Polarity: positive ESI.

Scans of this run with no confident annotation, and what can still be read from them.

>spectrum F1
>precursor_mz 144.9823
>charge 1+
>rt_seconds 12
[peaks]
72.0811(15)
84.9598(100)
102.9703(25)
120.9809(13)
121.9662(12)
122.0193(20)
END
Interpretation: Likely inorganic or metal-containing ion.

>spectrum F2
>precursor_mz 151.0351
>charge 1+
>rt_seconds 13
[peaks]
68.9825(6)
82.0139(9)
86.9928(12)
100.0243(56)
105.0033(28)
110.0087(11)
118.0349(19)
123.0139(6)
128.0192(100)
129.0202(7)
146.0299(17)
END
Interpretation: Reads as magnesium adduct ion (MgC5H7N2O2+).

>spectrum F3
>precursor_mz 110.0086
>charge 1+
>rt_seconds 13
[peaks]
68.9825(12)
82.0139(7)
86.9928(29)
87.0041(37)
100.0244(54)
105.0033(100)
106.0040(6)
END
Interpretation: Reads as magnesium adduct ion (MgC3H4NO2+).

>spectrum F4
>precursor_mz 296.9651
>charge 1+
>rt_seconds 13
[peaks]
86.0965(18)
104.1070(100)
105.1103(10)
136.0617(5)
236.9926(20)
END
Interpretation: Likely inorganic or metal-containing ion. This scan alone may not settle the call.

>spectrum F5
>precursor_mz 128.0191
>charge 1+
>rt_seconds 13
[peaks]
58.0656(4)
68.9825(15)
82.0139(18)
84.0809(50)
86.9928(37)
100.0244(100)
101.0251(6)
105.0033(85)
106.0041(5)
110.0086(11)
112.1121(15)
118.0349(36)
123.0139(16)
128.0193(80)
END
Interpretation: Reads as magnesium adduct ion (MgC3H6NO3+).

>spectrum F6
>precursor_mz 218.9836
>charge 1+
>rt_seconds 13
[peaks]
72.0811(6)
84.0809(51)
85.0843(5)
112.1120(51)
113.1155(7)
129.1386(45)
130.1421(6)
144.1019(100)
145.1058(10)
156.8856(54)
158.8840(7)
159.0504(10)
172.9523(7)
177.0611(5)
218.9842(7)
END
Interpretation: Likely inorganic or metal-containing ion. This scan alone may not settle the call.

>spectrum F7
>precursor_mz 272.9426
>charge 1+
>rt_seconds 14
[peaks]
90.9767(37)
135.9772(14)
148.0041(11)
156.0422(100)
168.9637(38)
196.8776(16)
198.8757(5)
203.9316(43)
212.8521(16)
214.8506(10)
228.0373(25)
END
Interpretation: Likely inorganic or metal-containing ion.

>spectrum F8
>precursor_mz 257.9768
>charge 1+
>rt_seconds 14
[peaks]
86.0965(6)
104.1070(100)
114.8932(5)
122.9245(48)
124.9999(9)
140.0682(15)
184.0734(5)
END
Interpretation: Likely inorganic or metal-containing ion. This scan alone may not settle the call.

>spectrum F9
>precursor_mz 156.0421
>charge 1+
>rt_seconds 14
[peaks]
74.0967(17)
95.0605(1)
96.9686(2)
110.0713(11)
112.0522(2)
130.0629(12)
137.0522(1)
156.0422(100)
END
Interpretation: Likely inorganic or metal-containing ion. This scan alone may not settle the call.

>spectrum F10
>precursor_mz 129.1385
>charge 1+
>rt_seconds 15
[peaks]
58.0656(5) C3H8N+ loss of C4H9N
70.0655(18) C4H8N+ loss of C3H9N
72.0809(4) C4H10N+ loss of C3H7N
83.0606(7)
84.0445(100)
84.0809(70) C5H10N+ loss of C2H7N
100.0243(5)
101.0251(5)
102.0220(4)
105.0034(5)
112.1121(48) C7H14N+ loss of NH3
119.0292(6)
129.1386(31) precursor
END
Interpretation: Ion C7H17N2+, likely [M+H]+ of C7H16N2; structure open. This scan alone may not settle the call.
Chance of each structure for C7H16N2 [M+H]+: 3-pyrrolidin-1-ylpropan-1-amine, NCCCN1CCCC1, p=0.12 | 1,5-diazonane, C1CCNCCCNC1, p=0.04 | not listed, p=0.84

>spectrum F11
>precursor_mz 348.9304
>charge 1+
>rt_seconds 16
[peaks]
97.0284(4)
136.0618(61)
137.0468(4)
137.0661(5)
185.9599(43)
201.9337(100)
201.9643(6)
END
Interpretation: Likely inorganic or metal-containing ion.

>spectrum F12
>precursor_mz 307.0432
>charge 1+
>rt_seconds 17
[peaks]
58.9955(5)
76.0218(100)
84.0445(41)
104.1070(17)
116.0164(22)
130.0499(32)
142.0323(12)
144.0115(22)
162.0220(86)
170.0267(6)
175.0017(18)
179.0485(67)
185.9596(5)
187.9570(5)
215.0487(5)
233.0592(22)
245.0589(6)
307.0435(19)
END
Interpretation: Neutral losses: C5H8O4 to 175.0017. Formula: undetermined. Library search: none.

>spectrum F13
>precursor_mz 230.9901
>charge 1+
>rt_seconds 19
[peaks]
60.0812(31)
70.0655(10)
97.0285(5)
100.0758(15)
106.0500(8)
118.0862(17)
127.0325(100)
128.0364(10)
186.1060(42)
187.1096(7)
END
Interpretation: Formula: undetermined. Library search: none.

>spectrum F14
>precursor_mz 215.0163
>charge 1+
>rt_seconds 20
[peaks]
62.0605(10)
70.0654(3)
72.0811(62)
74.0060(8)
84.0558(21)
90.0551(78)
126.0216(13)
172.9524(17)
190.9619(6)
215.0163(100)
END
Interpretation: Ion formula probably C6H8NaO7+. This scan alone may not settle the call.

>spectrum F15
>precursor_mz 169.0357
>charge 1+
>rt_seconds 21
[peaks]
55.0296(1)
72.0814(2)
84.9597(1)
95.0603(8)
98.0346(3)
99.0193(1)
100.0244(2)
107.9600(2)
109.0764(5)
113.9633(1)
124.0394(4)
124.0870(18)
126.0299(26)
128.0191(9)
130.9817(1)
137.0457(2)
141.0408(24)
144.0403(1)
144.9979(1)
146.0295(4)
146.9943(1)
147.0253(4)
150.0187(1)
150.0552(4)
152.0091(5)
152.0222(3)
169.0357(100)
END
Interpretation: Tentatively Uric acid, O=c1[nH]c(=O)c2[nH]c(O)nc2[nH]1 (C5H4N4O3, [M+H]+).

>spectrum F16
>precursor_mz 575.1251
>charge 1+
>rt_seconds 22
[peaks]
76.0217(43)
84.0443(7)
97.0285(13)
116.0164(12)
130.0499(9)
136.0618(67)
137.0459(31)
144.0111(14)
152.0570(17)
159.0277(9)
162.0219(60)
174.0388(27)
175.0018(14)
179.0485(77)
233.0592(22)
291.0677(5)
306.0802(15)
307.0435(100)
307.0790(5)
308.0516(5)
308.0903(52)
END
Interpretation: Formula: undetermined. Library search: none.

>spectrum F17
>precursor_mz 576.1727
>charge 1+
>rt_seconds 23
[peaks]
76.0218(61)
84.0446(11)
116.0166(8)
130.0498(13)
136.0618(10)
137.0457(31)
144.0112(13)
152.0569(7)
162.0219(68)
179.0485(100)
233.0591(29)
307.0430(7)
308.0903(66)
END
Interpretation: Formula: undetermined. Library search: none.

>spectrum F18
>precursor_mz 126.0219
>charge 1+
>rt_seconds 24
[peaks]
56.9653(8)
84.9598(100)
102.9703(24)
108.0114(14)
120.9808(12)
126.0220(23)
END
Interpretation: C2H7NO3S, seen as [M+H]+; assigned to Taurine, NCCS(=O)(=O)O. Much of the strong signal is not assigned to this ion.

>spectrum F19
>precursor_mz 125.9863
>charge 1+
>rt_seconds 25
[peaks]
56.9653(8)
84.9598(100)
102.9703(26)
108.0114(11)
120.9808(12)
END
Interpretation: Reads as calcium adduct ion (CaC3H4NO2+).
